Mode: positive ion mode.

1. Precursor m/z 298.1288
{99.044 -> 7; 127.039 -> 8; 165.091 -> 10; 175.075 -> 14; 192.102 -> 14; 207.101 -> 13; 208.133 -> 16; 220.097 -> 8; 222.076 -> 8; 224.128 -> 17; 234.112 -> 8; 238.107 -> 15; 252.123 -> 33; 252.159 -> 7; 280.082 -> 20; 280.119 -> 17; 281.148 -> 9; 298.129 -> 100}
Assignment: C14H20NO6+; most likely C14H19NO6 as [M+H]+. No structure assigned. It comes off at 3.0 min.
Assigned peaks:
99.044 = C5H7O2+
127.039 = C6H7O3+
165.091 = C10H13O2+
175.075 = C11H11O2+
192.102 = C11H14NO2+
207.101 = C12H15O3+
208.133 = C12H18NO2+
220.097 = C12H14NO3+
222.076 = C11H12NO4+
224.128 = C12H18NO3+
234.112 = C13H16NO3+
238.107 = C12H16NO4+
252.123 = C13H18NO4+
280.119 = C14H18NO5+
298.129 = precursor

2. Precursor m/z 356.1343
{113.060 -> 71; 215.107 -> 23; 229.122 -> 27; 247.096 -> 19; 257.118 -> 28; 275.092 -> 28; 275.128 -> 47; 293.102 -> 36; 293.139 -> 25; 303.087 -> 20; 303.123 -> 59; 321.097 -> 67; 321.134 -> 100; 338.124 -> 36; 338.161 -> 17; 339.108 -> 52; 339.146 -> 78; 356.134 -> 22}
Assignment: Composition C16H22NO8+; not identified further. It comes off at 3.8 min.
Assigned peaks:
113.060 = C6H9O2+
215.107 = C14H15O2+
229.122 = C15H17O2+
247.096 = C14H15O4+
275.092 = C15H15O5+
293.102 = C15H17O6+
303.087 = C16H15O6+
321.097 = C16H17O7+
338.124 = C16H20NO7+
339.108 = C16H19O8+
356.134 = precursor

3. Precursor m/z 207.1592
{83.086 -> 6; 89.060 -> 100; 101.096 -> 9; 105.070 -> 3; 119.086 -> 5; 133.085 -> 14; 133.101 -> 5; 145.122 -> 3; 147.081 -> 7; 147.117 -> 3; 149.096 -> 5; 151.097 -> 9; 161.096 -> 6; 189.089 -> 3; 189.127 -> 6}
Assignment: Tentatively Triethylene glycol monobutyl ether, CCCCOCCOCCOCCO (C10H22O4, [M+H]+). Class: Organooxygen compounds. It comes off at 5.2 min.
Assigned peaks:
83.086 = C6H11+
89.060 = C4H9O2+
101.096 = C6H13O+
119.086 = C9H11+
133.085 = C6H13O3+
151.097 = C6H15O4+
Ranked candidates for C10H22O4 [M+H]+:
Triethylene glycol monobutyl ether, CCCCOCCOCCOCCO: 63%
other: 37%

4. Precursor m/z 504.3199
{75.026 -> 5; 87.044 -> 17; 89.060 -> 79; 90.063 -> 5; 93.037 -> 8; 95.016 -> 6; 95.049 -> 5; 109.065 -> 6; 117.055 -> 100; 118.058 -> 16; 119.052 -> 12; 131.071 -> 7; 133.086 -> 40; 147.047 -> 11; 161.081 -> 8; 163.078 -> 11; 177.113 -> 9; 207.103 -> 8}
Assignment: Small ions: 161.081 C7H13O4+, 133.086 C6H13O3+, 131.071 C6H11O3+, 117.055 C5H9O3+, 109.065 C7H9O+, 95.049 C6H7O+, 89.060 C4H9O2+, 87.044 C4H7O2+. Possible markers: 133.086 (polyethylene glycol unit), 89.060 (polyethylene glycol unit). No confident formula. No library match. It comes off at 5.8 min.

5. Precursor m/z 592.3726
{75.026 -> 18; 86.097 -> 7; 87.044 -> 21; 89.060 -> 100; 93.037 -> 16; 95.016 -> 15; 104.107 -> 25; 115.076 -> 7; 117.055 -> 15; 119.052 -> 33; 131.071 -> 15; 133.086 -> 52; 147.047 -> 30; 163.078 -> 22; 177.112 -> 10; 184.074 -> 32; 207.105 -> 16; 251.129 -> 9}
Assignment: Small ions: 133.086 C6H13O3+, 131.071 C6H11O3+, 117.055 C5H9O3+, 115.076 C6H11O2+, 104.107 C5H14NO+, 89.060 C4H9O2+, 87.044 C4H7O2+, 86.097 C5H12N+. Possible markers: 133.086 (polyethylene glycol unit), 104.107 (choline), 89.060 (polyethylene glycol unit). No confident formula. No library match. It comes off at 6.1 min.

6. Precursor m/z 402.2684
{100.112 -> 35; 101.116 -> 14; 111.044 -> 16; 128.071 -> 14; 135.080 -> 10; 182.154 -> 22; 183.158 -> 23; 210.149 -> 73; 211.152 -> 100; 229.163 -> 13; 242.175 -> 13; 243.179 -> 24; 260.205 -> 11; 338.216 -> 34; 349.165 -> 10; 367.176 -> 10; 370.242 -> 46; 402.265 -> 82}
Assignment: Neutral losses: CH4O to 370.242. Small ions: 135.080 C9H11O+, 128.071 C6H10NO2+, 111.044 C6H7O2+, 100.112 C6H14N+. No confident formula. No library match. It comes off at 6.2 min.

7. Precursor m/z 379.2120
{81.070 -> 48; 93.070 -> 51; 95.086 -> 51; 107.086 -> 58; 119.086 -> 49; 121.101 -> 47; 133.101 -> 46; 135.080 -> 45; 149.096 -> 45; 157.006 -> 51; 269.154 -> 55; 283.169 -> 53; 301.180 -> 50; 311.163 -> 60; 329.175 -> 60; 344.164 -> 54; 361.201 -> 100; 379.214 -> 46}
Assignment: C21H31O6+; most likely C21H30O6 as [M+H]+. No structure assigned. It comes off at 8.5 min.
Assigned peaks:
81.070 = C6H9+
93.070 = C7H9+
95.086 = C7H11+
107.086 = C8H11+
119.086 = C9H11+
121.101 = C9H13+
133.101 = C10H13+
135.080 = C9H11O+
149.096 = C10H13O+
269.154 = C18H21O2+
283.169 = C19H23O2+
301.180 = C19H25O3+
329.175 = C20H25O4+
361.201 = C21H29O5+
379.214 = precursor

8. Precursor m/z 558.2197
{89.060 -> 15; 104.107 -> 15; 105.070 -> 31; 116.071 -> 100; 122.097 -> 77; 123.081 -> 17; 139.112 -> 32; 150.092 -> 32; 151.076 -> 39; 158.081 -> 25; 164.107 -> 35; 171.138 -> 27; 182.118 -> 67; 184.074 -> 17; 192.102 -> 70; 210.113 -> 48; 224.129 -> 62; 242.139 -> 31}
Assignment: Small ions: 171.138 C10H19O2+, 164.107 C10H14NO+, 158.081 C7H12NO3+, 151.076 C9H11O2+, 150.092 C9H12NO+, 139.112 C9H15O+, 123.081 C8H11O+, 122.097 C8H12N+, 116.071 C5H10NO2+, 105.070 C8H9+, 104.107 C5H14NO+, 89.060 C4H9O2+. Possible markers: 104.107 (choline). Ranked ion formulas (unconfirmed): C25H36NO13+ (100% of fragment height). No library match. It comes off at 8.6 min.

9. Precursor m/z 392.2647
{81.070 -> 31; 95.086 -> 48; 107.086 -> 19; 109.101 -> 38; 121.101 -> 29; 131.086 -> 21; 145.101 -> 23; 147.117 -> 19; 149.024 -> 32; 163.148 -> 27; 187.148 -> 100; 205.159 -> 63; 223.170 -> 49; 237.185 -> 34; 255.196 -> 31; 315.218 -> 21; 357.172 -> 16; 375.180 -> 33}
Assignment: Tentative composition C19H38NO7+. This ion alone may not settle the call. It comes off at 8.8 min.
Assigned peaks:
81.070 = C6H9+
95.086 = C7H11+
107.086 = C8H11+
109.101 = C8H13+
121.101 = C9H13+
131.086 = C10H11+
145.101 = C11H13+
147.117 = C11H15+
149.024 = C8H5O3+
163.148 = C12H19+
187.148 = C14H19+
205.159 = C14H21O+
255.196 = C15H27O3+
315.218 = C17H31O5+

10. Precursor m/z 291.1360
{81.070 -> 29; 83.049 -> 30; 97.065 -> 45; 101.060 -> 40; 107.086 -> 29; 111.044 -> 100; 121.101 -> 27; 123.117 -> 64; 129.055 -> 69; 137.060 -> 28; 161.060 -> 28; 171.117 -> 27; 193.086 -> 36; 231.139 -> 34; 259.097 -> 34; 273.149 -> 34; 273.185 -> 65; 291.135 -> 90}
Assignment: Tentative composition C15H24KO3+. This ion alone may not settle the call. It comes off at 8.8 min.
Assigned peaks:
81.070 = C6H9+
83.049 = C5H7O+
97.065 = C6H9O+
101.060 = C5H9O2+
107.086 = C8H11+
111.044 = C6H7O2+
121.101 = C9H13+
123.117 = C9H15+
129.055 = C6H9O3+
137.060 = C8H9O2+
171.117 = C13H15+
291.135 = precursor

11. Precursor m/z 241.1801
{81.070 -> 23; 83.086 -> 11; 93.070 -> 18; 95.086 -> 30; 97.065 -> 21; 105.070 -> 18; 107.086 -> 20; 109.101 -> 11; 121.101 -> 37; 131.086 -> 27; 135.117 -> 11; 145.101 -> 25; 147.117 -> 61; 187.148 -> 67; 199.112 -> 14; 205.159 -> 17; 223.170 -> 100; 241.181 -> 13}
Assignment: Tentatively the lipid FA 14:2;O (C14H24O3, [M+H]+). It comes off at 9.0 min.
Assigned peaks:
81.070 = C6H9+
83.086 = C6H11+
93.070 = C7H9+
95.086 = C7H11+
97.065 = C6H9O+
105.070 = C8H9+
107.086 = C8H11+
109.101 = C8H13+
121.101 = C9H13+
131.086 = C10H11+
135.117 = C10H15+
145.101 = C11H13+
147.117 = C11H15+
187.148 = C14H19+
205.159 = C14H21O+
223.170 = C14H23O2+
241.181 = precursor

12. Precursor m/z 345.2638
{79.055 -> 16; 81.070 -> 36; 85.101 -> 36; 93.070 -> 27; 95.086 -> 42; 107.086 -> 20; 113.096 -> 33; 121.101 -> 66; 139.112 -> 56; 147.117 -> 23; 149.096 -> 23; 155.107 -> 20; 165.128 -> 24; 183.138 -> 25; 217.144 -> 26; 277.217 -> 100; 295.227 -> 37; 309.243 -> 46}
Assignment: Tentatively the lipid FA 18:1;O3 methyl ester (C19H36O5, [M+H]+). It comes off at 9.5 min.
Assigned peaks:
79.055 = C6H7+
81.070 = C6H9+
85.101 = C6H13+
93.070 = C7H9+
95.086 = C7H11+
107.086 = C8H11+
113.096 = C7H13O+
121.101 = C9H13+
139.112 = C9H15O+
147.117 = C11H15+
149.096 = C10H13O+
155.107 = C9H15O2+
165.128 = C11H17O+
183.138 = C11H19O2+
217.144 = C11H21O4+
277.217 = C18H29O2+
295.227 = C18H31O3+
309.243 = C19H33O3+

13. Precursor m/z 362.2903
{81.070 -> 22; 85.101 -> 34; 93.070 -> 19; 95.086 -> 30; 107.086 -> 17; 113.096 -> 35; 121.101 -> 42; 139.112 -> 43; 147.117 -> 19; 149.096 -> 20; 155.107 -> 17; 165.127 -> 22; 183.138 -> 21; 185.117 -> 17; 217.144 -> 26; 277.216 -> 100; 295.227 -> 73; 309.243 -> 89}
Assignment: Tentatively the lipid FA 18:1;O3 methyl ester (C19H36O5, [M+NH4]+). It comes off at 9.5 min.
Assigned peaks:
81.070 = C6H9+
85.101 = C6H13+
93.070 = C7H9+
95.086 = C7H11+
107.086 = C8H11+
113.096 = C7H13O+
121.101 = C9H13+
139.112 = C9H15O+
147.117 = C11H15+
149.096 = C10H13O+
155.107 = C9H15O2+
165.127 = C11H17O+
183.138 = C11H19O2+
185.117 = C10H17O3+
217.144 = C11H21O4+
277.216 = C18H29O2+
295.227 = C18H31O3+
309.243 = C19H33O3+

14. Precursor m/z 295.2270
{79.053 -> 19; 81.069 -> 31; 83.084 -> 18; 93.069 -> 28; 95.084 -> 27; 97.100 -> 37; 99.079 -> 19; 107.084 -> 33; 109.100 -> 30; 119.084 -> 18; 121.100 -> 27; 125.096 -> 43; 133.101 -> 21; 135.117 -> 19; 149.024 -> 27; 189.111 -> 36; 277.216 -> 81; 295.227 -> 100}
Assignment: Neutral losses: H2O to 277.216. Small ions: 135.117 C10H15+, 133.101 C10H13+, 125.096 C8H13O+. No confident formula. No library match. It comes off at 9.5 min.

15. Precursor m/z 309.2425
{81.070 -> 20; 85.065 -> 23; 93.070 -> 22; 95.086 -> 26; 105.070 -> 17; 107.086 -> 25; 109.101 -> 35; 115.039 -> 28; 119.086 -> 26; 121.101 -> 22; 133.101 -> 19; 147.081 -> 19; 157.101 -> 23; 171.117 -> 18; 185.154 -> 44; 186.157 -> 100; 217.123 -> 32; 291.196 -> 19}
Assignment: C19H33O3+; most likely C19H32O3 as [M+H]+. No structure assigned. It comes off at 9.6 min.
Assigned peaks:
81.070 = C6H9+
85.065 = C5H9O+
93.070 = C7H9+
95.086 = C7H11+
105.070 = C8H9+
107.086 = C8H11+
109.101 = C8H13+
115.039 = C5H7O3+
119.086 = C9H11+
121.101 = C9H13+
133.101 = C10H13+
147.081 = C10H11O+
157.101 = C12H13+
185.154 = C11H21O2+

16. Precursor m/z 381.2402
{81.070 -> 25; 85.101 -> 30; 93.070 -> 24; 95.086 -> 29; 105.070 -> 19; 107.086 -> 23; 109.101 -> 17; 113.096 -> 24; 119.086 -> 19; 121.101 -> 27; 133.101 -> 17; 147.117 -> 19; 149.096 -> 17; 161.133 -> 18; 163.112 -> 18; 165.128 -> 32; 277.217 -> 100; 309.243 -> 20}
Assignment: Small ions: 165.128 C11H17O+, 163.112 C11H15O+, 161.133 C12H17+, 149.096 C10H13O+, 147.117 C11H15+, 133.101 C10H13+, 121.101 C9H13+, 119.086 C9H11+, 113.096 C7H13O+, 109.101 C8H13+, 107.086 C8H11+, 105.070 C8H9+, 95.086 C7H11+, 93.070 C7H9+, 85.101 C6H13+, 81.070 C6H9+. Ranked ion formulas (unconfirmed): C18H38O6P+ (91% of fragment height); C23H34NaO3+ (100% of fragment height). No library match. It comes off at 9.7 min.

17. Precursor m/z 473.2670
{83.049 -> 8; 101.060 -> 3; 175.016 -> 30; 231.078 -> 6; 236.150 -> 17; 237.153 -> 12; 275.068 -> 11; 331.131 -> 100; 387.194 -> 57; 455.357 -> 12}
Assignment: Tentative composition C26H42KO5+. This ion alone may not settle the call. It comes off at 9.9 min.
Assigned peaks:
83.049 = C5H7O+
175.016 = C8H8KO2+
231.078 = C12H16KO2+
275.068 = C13H16KO4+
331.131 = C17H24KO4+
387.194 = C21H32KO4+

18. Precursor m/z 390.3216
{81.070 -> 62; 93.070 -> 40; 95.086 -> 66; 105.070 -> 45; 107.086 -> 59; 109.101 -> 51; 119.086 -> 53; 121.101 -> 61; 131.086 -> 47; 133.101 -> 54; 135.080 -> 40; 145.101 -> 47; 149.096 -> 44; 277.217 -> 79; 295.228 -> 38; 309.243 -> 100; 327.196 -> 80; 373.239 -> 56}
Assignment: Small ions: 149.096 C10H13O+, 145.101 C11H13+, 135.080 C9H11O+, 133.101 C10H13+, 131.086 C10H11+, 121.101 C9H13+, 119.086 C9H11+, 109.101 C8H13+, 107.086 C8H11+, 105.070 C8H9+, 95.086 C7H11+, 93.070 C7H9+, 81.070 C6H9+. No confident formula. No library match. It comes off at 10.0 min.

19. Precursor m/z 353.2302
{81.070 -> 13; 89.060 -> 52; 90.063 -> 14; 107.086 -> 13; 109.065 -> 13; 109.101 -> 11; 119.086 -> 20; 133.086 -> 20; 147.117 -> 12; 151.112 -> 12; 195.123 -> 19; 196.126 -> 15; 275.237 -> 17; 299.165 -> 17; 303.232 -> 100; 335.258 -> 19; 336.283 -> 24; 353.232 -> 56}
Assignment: C18H34NaO5+; most likely C18H34O5 as [M+Na]+. No structure assigned. This ion alone may not settle the call. It comes off at 10.2 min.
Assigned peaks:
81.070 = C6H9+
107.086 = C8H11+
109.065 = C7H9O+
109.101 = C8H13+
119.086 = C9H11+
147.117 = C11H15+
151.112 = C10H15O+
195.123 = C8H19O5+
353.232 = precursor

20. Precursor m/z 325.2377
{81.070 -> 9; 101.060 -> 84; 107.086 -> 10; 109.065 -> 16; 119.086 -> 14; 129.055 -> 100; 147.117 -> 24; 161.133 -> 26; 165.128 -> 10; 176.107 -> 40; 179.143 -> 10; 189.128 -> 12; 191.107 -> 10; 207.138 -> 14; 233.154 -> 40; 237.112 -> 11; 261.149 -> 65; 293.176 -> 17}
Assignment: Tentative composition C19H33O4+. This ion alone may not settle the call. It comes off at 10.3 min.
Assigned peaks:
81.070 = C6H9+
101.060 = C5H9O2+
107.086 = C8H11+
109.065 = C7H9O+
119.086 = C9H11+
129.055 = C6H9O3+
147.117 = C11H15+
161.133 = C12H17+
165.128 = C11H17O+
179.143 = C12H19O+
207.138 = C13H19O2+

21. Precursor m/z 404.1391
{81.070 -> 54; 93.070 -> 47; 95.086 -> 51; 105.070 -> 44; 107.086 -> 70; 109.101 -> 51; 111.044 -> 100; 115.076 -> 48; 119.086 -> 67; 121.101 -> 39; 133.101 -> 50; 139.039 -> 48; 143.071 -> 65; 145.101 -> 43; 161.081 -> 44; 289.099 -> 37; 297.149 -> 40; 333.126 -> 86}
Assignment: Small ions: 161.081 C7H13O4+, 145.101 C11H13+, 143.071 C7H11O3+, 139.039 C7H7O3+, 133.101 C10H13+, 121.101 C9H13+, 119.086 C9H11+, 115.076 C6H11O2+, 111.044 C6H7O2+, 109.101 C8H13+, 107.086 C8H11+, 105.070 C8H9+, 95.086 C7H11+, 93.070 C7H9+, 81.070 C6H9+. No confident formula. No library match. It comes off at 10.5 min.

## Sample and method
Source given for the study: Ocean Environmental Samples
MS platform: Q Exactive
Study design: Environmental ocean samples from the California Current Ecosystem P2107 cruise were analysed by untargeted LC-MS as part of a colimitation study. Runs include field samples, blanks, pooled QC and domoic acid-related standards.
Method: Q Exactive
Dataset: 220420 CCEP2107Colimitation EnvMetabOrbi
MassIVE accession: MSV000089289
